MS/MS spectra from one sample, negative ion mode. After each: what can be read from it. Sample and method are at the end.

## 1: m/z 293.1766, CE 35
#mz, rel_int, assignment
59.0136, 43, C2H3O2-
71.0136, 135, C3H3O2-
92.9955, 27, 
96.9598, 477, 
116.9956, 20, 
166.9923, 21, 
192.1151, 81, 
218.0943, 20, 
220.1463, 497, C14H20O2-•
221.1540, 999, C14H21O2-
222.1576, 28, 
232.9836, 30, 
236.1048, 376, C13H16O4-•
293.1785, 63, 
Call: Tentatively CC(C)(C)C1=CC(O)(CCC(=O)O)C=C(C(C)(C)C)C1=O (C17H26O4, [M-H]-). This scan alone may not settle the call. Eluted at 787 s.
Chance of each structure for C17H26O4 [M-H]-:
CC(C)(C)C1=CC(O)(CCC(=O)O)C=C(C(C)(C)C)C1=O, p=0.64
2-(3,5-ditert-butyl-4-hydroxyphenoxy)propanoic acid, CC(Oc1cc(C(C)(C)C)c(O)c(C(C)(C)C)c1)C(=O)O, p=0.09
none of these, p=0.27

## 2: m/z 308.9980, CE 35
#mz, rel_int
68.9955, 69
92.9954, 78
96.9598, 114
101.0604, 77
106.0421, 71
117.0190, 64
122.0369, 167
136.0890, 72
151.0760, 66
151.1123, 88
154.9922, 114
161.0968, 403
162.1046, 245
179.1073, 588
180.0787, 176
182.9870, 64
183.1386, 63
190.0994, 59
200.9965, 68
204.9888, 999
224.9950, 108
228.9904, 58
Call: Unassigned. The spectrum may be mixed. Eluted at 789 s.

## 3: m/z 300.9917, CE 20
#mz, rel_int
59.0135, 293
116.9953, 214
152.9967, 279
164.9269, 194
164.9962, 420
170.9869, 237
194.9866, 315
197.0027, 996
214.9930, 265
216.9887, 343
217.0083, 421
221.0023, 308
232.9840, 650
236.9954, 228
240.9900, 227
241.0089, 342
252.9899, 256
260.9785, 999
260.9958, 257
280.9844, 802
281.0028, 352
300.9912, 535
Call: Neutral losses: HF to 280.9844. The spectrum may be mixed. Eluted at 782 s.

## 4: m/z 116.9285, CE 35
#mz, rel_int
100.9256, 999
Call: Likely inorganic or metal-containing ion. Eluted at 801 s.

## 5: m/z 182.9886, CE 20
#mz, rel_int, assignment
68.9954, 592, CF3-
112.9852, 999, C2F3O2-
Call: Composition C3HF6O2-; not identified further. Eluted at 794 s.

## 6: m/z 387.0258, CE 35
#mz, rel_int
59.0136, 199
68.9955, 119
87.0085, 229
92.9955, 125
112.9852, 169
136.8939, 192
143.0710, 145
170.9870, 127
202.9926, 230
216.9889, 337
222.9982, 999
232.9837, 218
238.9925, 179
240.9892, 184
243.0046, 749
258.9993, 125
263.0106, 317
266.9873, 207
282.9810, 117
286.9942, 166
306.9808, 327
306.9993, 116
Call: Not annotated. The spectrum may be mixed. Eluted at 798 s.

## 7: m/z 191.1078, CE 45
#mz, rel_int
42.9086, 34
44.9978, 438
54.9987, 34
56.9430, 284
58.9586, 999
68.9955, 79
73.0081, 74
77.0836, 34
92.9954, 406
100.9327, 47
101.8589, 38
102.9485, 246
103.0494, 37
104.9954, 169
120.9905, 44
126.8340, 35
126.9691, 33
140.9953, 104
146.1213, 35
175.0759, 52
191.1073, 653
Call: Tentative composition C12H15O2-. Some main peaks are unassigned, so the spectrum may be mixed. Eluted at 791 s.

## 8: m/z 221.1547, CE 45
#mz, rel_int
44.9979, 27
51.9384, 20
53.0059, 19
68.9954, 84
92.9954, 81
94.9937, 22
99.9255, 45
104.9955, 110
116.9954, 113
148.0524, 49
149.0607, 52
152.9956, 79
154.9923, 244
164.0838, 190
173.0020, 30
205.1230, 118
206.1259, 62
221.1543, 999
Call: Likely formula C14H22O2 ([M-H]-, ion C14H21O2-). Eluted at 788 s.

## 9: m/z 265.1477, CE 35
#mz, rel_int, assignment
96.9597, 999, HO4S-
178.9921, 31, 
216.9887, 31, 
265.1471, 73, C12H25O4S- precursor
Call: Likely Dodecyl sulfate, CCCCCCCCCCCCOS(=O)(=O)O or a close isomer (C12H26O4S, [M-H]-). Class: Organic sulfuric acids and derivatives. Eluted at 789 s.
Chance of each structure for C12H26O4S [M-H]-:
Dodecyl sulfate, CCCCCCCCCCCCOS(=O)(=O)O, p=0.79
none of these, p=0.21

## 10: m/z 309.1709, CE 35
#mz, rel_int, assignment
59.0135, 36, 
90.9856, 35, 
96.9597, 83, 
99.0084, 116, C4H3O3-
116.9954, 35, 
151.0396, 111, C8H7O3-
152.0838, 999, C9H12O2-•
154.9919, 46, 
162.1046, 74, 
182.9869, 48, 
190.0994, 28, 
192.9892, 39, 
204.9888, 629, 
208.1097, 50, 
209.1540, 393, C13H21O2-
224.9951, 81, 
228.9898, 27, 
247.1700, 29, 
252.0996, 70, 
265.1804, 72, C16H25O3-
268.9834, 26, 
309.1720, 47, C17H25O5- precursor
Call: Tentative composition C17H25O5-. The spectrum may be mixed. Eluted at 796 s.

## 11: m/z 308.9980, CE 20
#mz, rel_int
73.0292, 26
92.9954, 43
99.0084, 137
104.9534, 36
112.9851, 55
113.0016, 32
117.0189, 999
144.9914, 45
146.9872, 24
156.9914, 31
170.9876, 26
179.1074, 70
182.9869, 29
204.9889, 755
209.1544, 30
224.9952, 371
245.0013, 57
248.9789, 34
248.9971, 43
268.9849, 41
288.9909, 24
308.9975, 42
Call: Not annotated. Eluted at 784 s.

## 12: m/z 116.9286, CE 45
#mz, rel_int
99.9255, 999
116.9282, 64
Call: Likely inorganic or metal-containing ion. This scan alone may not settle the call. Eluted at 799 s.

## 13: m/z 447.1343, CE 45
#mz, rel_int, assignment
57.0341, 41, C3H5O-
62.9638, 34, 
78.9586, 948, O3P-
87.0084, 45, C3H3O3-
94.9944, 37, 
96.9691, 79, H2O4P-
112.9852, 43, 
116.9280, 52, 
149.0003, 838, C4H6O4P-
158.9247, 120, 
179.0109, 225, C5H8O5P-
214.9924, 43, 
216.9893, 35, 
234.9984, 66, 
240.9669, 39, C5H7O7P2-
242.9864, 44, 
255.0043, 50, 
256.9840, 35, 
262.9929, 86, 
282.9990, 76, 
417.1234, 34, 
447.1336, 999, C19H29O8P2- precursor
Call: Tentative composition C19H29O8P2-. Eluted at 783 s.
Chance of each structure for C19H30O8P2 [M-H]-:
CC(C)(C)c1ccc(OP2(=O)OCC3(COP(=O)(O)OC3)CO2)c(C(C)(C)C)c1, p=0.47
none of these, p=0.53

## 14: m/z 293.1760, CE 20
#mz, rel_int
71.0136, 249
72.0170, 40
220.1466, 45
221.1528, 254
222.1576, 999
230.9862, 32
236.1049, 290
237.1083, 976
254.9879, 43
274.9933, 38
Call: Likely formula C17H26O4 ([M-H]-, ion C17H25O4-). Some main peaks are unassigned, so the spectrum may be mixed. Eluted at 789 s.

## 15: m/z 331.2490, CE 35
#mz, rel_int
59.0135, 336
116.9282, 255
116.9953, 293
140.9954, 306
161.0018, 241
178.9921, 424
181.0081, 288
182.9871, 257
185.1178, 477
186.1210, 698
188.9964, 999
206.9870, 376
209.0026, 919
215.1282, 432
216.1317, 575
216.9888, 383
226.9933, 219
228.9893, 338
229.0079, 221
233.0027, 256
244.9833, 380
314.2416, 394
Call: Tentative composition C18H35O5-. Some main peaks are unassigned, so the spectrum may be mixed. Eluted at 781 s.

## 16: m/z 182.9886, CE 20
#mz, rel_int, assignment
68.9955, 572, CF3-
112.9852, 999, C2F3O2-
116.9954, 21, 
Call: Composition C3HF6O2-; not identified further. Eluted at 781 s.

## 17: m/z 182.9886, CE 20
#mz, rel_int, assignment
68.9955, 567, CF3-
112.9852, 999, C2F3O2-
Call: Composition C3HF6O2-; not identified further. Eluted at 799 s.

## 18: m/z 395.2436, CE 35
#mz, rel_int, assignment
59.0135, 999, C2H3O2- acetate or sugar cross-ring ion
116.9281, 22, 
135.0658, 182, C5H11O4-
146.9383, 22, 
177.0763, 33, 
222.9984, 29, 
250.9931, 44, 
270.9994, 27, 
277.1800, 168, C17H25O3-
Call: Likely CC(C)(C)c1cc(CCC(=O)OCC(CO)(CO)CO)cc(C(C)(C)C)c1O (C22H36O6, [M-H]-). The spectrum may be mixed. Eluted at 796 s.
Chance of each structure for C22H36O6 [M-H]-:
CC(C)(C)c1cc(CCC(=O)OCC(CO)(CO)CO)cc(C(C)(C)C)c1O, p=0.71
CCCCc1cc(CCC(=O)OCC(CO)(CO)CO)cc(CCCC)c1O, p=0.03
none of these, p=0.26

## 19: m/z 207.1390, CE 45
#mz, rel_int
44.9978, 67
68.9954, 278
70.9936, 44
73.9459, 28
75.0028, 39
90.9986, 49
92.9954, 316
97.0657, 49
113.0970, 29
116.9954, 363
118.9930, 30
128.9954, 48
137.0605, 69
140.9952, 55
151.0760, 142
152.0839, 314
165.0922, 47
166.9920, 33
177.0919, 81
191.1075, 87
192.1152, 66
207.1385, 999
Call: Likely formula C13H20O2 ([M-H]-, ion C13H19O2-). Eluted at 789 s.

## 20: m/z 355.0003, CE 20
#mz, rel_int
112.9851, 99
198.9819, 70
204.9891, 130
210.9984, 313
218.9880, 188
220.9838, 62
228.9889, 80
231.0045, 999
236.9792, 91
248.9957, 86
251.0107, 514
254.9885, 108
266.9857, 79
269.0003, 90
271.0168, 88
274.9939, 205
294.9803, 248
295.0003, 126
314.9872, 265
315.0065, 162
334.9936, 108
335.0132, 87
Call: Likely metal adduct ion. The spectrum may be mixed. Eluted at 798 s.

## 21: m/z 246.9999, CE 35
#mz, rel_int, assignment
44.9979, 65, 
57.0343, 72, 
68.9955, 253, CF3-
74.1055, 67, 
92.9954, 234, C3F3-
108.9905, 76, C3F3O-
112.9855, 106, 
113.0016, 99, 
116.9282, 233, 
116.9951, 103, C5F3-
118.9921, 65, 
128.9954, 161, 
130.9923, 241, 
132.9905, 89, C5F3O-
140.9953, 662, 
161.0013, 89, C7HF4-
178.9921, 999, 
198.9983, 811, C7HF6-
206.9868, 509, 
207.0056, 70, 
226.9933, 404, C8HF6O-
246.9993, 346, C8H2F7O- precursor
Call: Likely formula C8H3F7O ([M-H]-, ion C8H2F7O-). Eluted at 792 s.
Chance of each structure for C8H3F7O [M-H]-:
4-fluoro-3,5-bis(trifluoromethyl)phenol, Oc1cc(C(F)(F)F)c(F)c(C(F)(F)F)c1, p=0.10
2-fluoro-3,5-bis(trifluoromethyl)phenol, Oc1cc(C(F)(F)F)cc(C(F)(F)F)c1F, p=0.08
3-fluoro-4,5-bis(trifluoromethyl)phenol, Oc1cc(F)c(C(F)(F)F)c(C(F)(F)F)c1, p=0.07
2-fluoro-3,4-bis(trifluoromethyl)phenol, Oc1ccc(C(F)(F)F)c(C(F)(F)F)c1F, p=0.04
3-fluoro-2,5-bis(trifluoromethyl)phenol, Oc1cc(C(F)(F)F)cc(F)c1C(F)(F)F, p=0.04
none of these, p=0.67

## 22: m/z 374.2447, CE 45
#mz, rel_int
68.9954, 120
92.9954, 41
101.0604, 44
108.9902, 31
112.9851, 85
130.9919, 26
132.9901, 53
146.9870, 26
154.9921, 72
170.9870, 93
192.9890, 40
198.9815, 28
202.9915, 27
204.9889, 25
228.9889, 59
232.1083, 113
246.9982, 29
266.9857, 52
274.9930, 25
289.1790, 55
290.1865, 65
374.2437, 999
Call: Tentative composition C21H32N3O3-. Eluted at 793 s.

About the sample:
Organism: Homo sapiens
Instrument: Thermo Orbitrap Fusion Lumos Tribrid
Study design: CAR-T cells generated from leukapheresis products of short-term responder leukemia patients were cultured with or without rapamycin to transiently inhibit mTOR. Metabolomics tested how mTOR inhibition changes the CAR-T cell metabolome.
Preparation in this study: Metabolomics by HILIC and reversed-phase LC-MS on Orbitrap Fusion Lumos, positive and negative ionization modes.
Sample: treatment: rapamycin (mTOR inhibitor); method: reversed-phase negative mode; material: CAR-T cells; health: leukemia, short-term responder to CD19 CAR T therapy
Study: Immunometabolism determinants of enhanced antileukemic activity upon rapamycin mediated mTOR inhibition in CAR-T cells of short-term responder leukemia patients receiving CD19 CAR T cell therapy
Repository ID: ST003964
